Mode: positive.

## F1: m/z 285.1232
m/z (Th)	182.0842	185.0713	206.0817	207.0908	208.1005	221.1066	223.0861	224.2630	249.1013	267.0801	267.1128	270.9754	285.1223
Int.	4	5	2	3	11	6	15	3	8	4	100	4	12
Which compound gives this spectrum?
Tentatively Fusarindole D, O=C(CCC(O)CO)c1nccc2c1[nH]c1ccccc12 or a related isomer (C16H16N2O3, [M+H]+). Class: Harmala alkaloids. Confidence 0.51. Retention 1.8 min.
Chance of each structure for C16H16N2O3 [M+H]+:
  Fusarindole D, O=C(CCC(O)CO)c1nccc2c1[nH]c1ccccc12: 31%
  Fusarindole E, O=C(c1nccc2c1[nH]c1ccccc12)C(O)CCCO: 8%
  CC(O)C(O)CC(=O)c1nccc2c1[nH]c1ccccc12 (in silico): 3%
  none of these: 58%
Peak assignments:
  285.1223: precursor
  267.1128: C16H15N2O2+ (loss of H2O)
  223.0861: C14H11N2O+ (loss of C2H6O2)
  208.1005: C14H12N2+•
  185.0713: C11H9N2O+

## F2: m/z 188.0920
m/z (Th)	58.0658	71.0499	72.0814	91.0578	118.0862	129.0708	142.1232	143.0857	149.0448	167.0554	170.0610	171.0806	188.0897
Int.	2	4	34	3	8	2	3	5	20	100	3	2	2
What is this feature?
Likely siloxane background ion. Confidence 0.95. Retention 1.9 min.

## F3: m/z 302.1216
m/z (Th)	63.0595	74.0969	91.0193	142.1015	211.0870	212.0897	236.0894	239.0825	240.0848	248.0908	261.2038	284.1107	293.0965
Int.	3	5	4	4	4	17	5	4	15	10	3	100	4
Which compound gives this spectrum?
Composition C16H17N2O4+; not identified further. The selected precursor is its M+1 isotope peak. Retention 1.9 min.

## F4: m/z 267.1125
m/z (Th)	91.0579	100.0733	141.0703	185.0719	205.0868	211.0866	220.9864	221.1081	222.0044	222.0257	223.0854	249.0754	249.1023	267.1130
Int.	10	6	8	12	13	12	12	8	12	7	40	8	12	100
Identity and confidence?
Composition C16H15N2O2+; not identified further. A better scan would help confirm this. Retention 2.0 min.

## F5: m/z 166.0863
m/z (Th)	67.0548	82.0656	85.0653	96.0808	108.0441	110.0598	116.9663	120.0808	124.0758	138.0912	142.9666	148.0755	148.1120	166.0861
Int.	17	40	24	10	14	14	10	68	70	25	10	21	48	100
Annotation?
Ion C9H12NO2+, likely [M+H]+ of C9H11NO2; structure open. Confidence 0.77. Retention 2.0 min.
Chance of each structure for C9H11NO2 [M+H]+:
  Phenylalanine, NC(Cc1ccccc1)C(=O)O: 26%
  none of these: 74%
Peak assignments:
  166.0861: precursor
  148.0755: C9H10NO+ (loss of H2O)
  138.0912: C8H12NO+ (loss of CO)
  124.0758: C7H10NO+ (loss of C2H2O)
  120.0808: C8H10N+ (loss of CH2O2)
  110.0598: C6H8NO+ (loss of C3H4O)
  108.0441: C6H6NO+ (loss of C3H6O)
  96.0808: C6H10N+ (loss of C3H2O2)
  85.0653: C5H9O+ (loss of C4H3NO)
  82.0656: C5H8N+ (loss of C4H4O2)
  67.0548: C5H7+ (loss of C4H5NO2)

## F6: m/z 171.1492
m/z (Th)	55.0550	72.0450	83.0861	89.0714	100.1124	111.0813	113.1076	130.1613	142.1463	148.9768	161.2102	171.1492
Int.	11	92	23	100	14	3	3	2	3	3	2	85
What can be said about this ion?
Ion C9H19N2O+, likely [M+H]+ of C9H18N2O; structure open. Confidence 0.90. Retention 2.0 min.
Chance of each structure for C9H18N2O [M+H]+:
  3-Cyclohexyl-1,1-dimethylurea, CN(C)C(=O)NC1CCCCC1: 28%
  none of these: 72%
Peak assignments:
  171.1492: precursor
  100.1124: C6H14N+ (loss of C3H5NO)
  89.0714: C3H9N2O+ (loss of C6H10)
  83.0861: C6H11+ (loss of C3H8N2O)
  72.0450: C3H6NO+ (loss of C6H13N)
  55.0550: C4H7+

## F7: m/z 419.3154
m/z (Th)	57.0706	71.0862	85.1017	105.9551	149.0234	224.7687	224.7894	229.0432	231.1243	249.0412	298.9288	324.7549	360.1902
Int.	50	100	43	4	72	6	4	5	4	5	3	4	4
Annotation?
Ion C26H43O4+, likely [M+H]+ of C26H42O4; structure open. Class: Benzene and substituted derivatives. Confidence 0.96. Retention 2.0 min.
Chance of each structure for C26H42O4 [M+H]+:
  Diisononyl phthalate, CC(C)CCCCCCOC(=O)c1ccccc1C(=O)OCCCCCCC(C)C: 30%
  Bis(3,5,5-trimethylhexyl) phthalate, CC(CCOC(=O)c1ccccc1C(=O)OCCC(C)CC(C)(C)C)CC(C)(C)C: 5%
  bis(2,4-dimethylheptyl) benzene-1,2-dicarboxylate, CCCC(C)CC(C)COC(=O)c1ccccc1C(=O)OCC(C)CC(C)CCC: 3%
  none of these: 62%
Peak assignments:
  149.0234: C8H5O3+
  85.1017: C6H13+
  71.0862: C5H11+
  57.0706: C4H9+

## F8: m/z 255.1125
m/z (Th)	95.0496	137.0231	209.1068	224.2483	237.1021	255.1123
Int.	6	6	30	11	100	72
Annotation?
Ion C15H15N2O2+, likely [M+H]+ of C15H14N2O2; structure open. Confidence 0.88. Retention 2.1 min.
Chance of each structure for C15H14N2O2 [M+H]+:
  3-hydroxy-3-[(6-methyl-2-pyridinyl)methyl]-1H-indol-2-one, Cc1cccc(CC2(O)C(=O)Nc3ccccc32)n1: 7%
  1,2,3-trimethylpyrido[1,2-a]benzimidazole-4-carboxylic acid, Cc1c(C)c(C)n2c(nc3ccccc32)c1C(=O)O: 6%
  3-(2-methyl-9H-pyrido[3,4-b]indol-2-ium-1-yl)propanoate, Cn1ccc2c3ccccc3nc-2c1CCC(=O)O: 4%
  none of these: 83%
Peak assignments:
  255.1123: precursor
  237.1021: C15H13N2O+ (loss of H2O)
  209.1068: C14H13N2+ (loss of CH2O2)
  95.0496: C6H7O+

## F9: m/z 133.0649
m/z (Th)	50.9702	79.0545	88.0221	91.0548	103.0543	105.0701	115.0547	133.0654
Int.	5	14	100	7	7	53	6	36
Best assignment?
Composition C9H9O+; not identified further. Retention 2.1 min.

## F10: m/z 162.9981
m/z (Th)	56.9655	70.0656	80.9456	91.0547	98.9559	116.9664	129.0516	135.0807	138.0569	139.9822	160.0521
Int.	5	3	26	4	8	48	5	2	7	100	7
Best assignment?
Likely inorganic or metal-containing ion. Confidence 0.80. Retention 2.2 min.

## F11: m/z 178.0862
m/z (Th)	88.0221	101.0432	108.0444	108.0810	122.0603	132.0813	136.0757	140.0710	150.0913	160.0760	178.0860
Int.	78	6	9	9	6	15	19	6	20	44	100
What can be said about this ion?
Composition C10H12NO2+; not identified further. Confidence 0.99. Retention 2.2 min.
Peak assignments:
  178.0860: precursor
  160.0760: C10H10NO+ (loss of H2O)
  150.0913: C9H12NO+ (loss of CO)
  140.0710: C7H10NO2+ (loss of C3H2)
  136.0757: C8H10NO+ (loss of C2H2O)
  132.0813: C9H10N+ (loss of CH2O2)
  122.0603: C7H8NO+ (loss of C3H4O)
  108.0810: C7H10N+ (loss of C3H2O2)
  108.0444: C6H6NO+ (loss of C4H6O)

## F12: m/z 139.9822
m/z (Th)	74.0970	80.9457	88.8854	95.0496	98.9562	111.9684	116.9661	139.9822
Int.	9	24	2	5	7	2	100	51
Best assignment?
Likely inorganic or metal-containing ion. Confidence 0.80. Retention 2.2 min.

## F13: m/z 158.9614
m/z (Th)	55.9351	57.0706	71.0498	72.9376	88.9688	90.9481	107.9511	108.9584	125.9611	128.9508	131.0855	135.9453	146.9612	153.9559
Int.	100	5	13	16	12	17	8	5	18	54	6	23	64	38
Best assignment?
Likely inorganic or metal-containing ion. Confidence 0.80. Retention 2.2 min.

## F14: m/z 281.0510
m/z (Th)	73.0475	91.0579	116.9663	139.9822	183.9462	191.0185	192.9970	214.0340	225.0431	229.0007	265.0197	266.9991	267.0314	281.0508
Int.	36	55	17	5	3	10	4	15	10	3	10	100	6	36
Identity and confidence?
Likely siloxane background ion. Confidence 0.95. Retention 2.3 min.

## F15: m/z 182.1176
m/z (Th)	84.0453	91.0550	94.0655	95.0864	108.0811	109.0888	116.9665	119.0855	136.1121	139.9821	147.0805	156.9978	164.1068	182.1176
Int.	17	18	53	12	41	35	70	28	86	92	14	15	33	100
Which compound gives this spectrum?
Composition C10H16NO2+; not identified further. Confidence 1.00. Retention 2.4 min.
Peak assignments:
  182.1176: precursor
  164.1068: C10H14NO+ (loss of H2O)
  147.0805: C10H11O+ (loss of H2O + NH3)
  136.1121: C9H14N+ (loss of CH2O2)
  119.0855: C9H11+ (loss of CH5NO2)
  108.0811: C7H10N+ (loss of C3H6O2)
  95.0864: C7H11+ (loss of C3H5NO2)
  94.0655: C6H8N+ (loss of C4H8O2)
  91.0550: C7H7+ (loss of C3H9NO2)
  84.0453: C4H6NO+ (loss of C6H10O)

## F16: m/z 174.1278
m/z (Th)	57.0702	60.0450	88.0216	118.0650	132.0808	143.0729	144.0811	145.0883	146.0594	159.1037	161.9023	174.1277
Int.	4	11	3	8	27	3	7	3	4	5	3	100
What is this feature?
Tentatively 2,2,4-Trimethyl-1,2-dihydroquinoline, CC1=CC(C)(C)Nc2ccccc21 (C12H15N, [M+H]+). Confidence 0.56. Retention 2.4 min.
Chance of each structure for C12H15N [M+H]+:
  2,2,4-Trimethyl-1,2-dihydroquinoline, CC1=CC(C)(C)Nc2ccccc21: 56%
  none of these: 44%
Peak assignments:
  174.1277: precursor
  159.1037: C11H13N+•
  145.0883: C10H11N+•
  144.0811: C10H10N+ (loss of C2H6)
  132.0808: C9H10N+ (loss of C3H6)
  118.0650: C8H8N+ (loss of C4H8)
  57.0702: C4H9+

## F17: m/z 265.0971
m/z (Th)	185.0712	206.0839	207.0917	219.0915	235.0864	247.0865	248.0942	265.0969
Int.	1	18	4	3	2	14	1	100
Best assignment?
[M+H]+ of C16H12N2O2, probably Perlolyrine, OCc1ccc(-c2nccc3c2[nH]c2ccccc23)o1. Confidence 0.73. Retention 2.5 min.
Chance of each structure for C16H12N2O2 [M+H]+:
  Perlolyrine, OCc1ccc(-c2nccc3c2[nH]c2ccccc23)o1: 73%
  none of these: 27%
Peak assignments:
  265.0969: precursor
  247.0865: C16H11N2O+ (loss of H2O)
  235.0864: C15H11N2O+ (loss of CH2O)
  219.0915: C15H11N2+ (loss of CH2O2)
  207.0917: C14H11N2+ (loss of C2H2O2)
  206.0839: C14H10N2+•
  185.0712: C11H9N2O+ (loss of C5H4O)

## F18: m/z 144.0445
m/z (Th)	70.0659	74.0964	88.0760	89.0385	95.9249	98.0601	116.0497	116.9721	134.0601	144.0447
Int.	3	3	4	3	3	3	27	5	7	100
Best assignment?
Composition C9H6NO+; not identified further. A better scan would help confirm this. Confidence 0.94. Retention 2.5 min.
Chance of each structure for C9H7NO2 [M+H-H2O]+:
  Indole-2-carboxylic acid, O=C(O)c1cc2ccccc2[nH]1: 13%
  Indole-3-carboxylic acid, O=C(O)c1c[nH]c2ccccc12: 6%
  none of these: 81%
Peak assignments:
  144.0447: precursor
  116.0497: C8H6N+ (loss of CO)
  89.0385: C7H5+ (loss of C2HNO)

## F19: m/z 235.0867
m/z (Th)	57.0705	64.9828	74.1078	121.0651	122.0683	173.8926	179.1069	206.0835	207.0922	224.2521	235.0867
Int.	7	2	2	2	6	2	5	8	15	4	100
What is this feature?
Tentative composition C15H11N2O+. Retention 2.6 min.

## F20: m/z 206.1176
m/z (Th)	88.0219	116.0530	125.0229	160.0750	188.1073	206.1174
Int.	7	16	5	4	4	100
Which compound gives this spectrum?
Composition C12H16NO2+; not identified further. A better scan would help confirm this. Retention 2.6 min.

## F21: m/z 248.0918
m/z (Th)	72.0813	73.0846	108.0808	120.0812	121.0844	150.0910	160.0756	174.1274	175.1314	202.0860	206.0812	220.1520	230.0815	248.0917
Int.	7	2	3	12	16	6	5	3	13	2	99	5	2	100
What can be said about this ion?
Tentative composition C13H14NO4+. Confidence 0.73. Retention 2.7 min.
Peak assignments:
  248.0917: precursor
  206.0812: C11H12NO3+ (loss of C2H2O)
  160.0756: C10H10NO+ (loss of C3H4O3)
  150.0910: C9H12NO+ (loss of C4H2O3)
  120.0812: C8H10N+

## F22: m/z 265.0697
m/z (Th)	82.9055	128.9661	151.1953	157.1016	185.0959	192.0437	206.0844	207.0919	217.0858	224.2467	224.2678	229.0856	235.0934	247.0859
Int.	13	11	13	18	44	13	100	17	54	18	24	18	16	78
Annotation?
Composition C12H10N4NaO2+; not identified further. Another ion of the same compound would help confirm this. Retention 2.7 min.

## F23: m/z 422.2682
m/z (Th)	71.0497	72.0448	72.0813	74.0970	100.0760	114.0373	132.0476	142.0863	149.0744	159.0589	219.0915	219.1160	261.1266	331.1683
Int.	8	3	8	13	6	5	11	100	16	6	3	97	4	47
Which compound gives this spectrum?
By mass alone: 142.0863 C7H12NO2+, 100.0760 C5H10NO+, 74.0970 C4H12N+, 72.0813 C4H10N+, 71.0497 C4H7O+. Tentative formulas, best first: C19H40N3O5S+ (score 0.40, explains 87%). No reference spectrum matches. Retention 2.8 min.

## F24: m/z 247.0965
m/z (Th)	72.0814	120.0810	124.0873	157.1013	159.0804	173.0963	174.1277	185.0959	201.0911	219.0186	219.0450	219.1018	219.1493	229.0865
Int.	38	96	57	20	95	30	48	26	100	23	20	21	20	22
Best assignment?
Precursor loses H2O to 229.0865, CO to 219.1018, CH2O2 to 201.0911, C2H2O3 to 173.0963. By mass alone: 157.1013 C12H13+, 124.0873 C6H10N3+, 72.0814 C4H10N+. No formula scored well. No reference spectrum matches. Retention 2.8 min.

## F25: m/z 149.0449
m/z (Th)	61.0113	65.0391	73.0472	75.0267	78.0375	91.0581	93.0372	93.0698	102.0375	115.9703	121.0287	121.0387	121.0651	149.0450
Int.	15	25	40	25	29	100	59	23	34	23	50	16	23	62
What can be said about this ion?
No formula scored well. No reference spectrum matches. Retention 2.8 min.

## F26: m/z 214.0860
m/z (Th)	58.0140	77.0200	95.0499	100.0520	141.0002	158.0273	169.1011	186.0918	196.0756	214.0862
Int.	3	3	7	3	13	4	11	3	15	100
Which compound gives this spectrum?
Tentative composition C13H12NO2+. Retention 2.8 min.

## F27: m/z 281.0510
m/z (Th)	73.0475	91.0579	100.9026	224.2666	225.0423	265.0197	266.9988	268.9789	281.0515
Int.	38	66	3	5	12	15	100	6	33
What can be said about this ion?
Likely siloxane background ion. Confidence 0.95. Retention 2.8 min.

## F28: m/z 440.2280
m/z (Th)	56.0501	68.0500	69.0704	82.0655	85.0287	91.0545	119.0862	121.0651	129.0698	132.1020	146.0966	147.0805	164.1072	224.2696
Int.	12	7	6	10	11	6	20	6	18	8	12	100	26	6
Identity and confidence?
Tentative composition C22H34NO8+. Confidence 0.67. Retention 2.9 min.
Peak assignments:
  164.1072: C10H14NO+
  147.0805: C10H11O+
  146.0966: C10H12N+
  132.1020: C6H14NO2+
  129.0698: C10H9+
  121.0651: C8H9O+
  119.0862: C9H11+
  91.0545: C7H7+
  85.0287: C4H5O2+
  82.0655: C5H8N+
  69.0704: C5H9+
  68.0500: C4H6N+
  56.0501: C3H6N+

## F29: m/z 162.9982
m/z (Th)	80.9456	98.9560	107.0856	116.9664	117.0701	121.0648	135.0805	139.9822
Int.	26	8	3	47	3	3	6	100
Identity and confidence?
Likely inorganic or metal-containing ion. Confidence 0.80. Retention 2.9 min.

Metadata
The study covers: Botrytis cinerea, Bacillus subtilis
Instrument: Q Exactive HF
Sample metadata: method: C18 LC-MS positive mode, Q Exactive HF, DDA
Study: Botrytis-Bacillus - Interaction
Tags: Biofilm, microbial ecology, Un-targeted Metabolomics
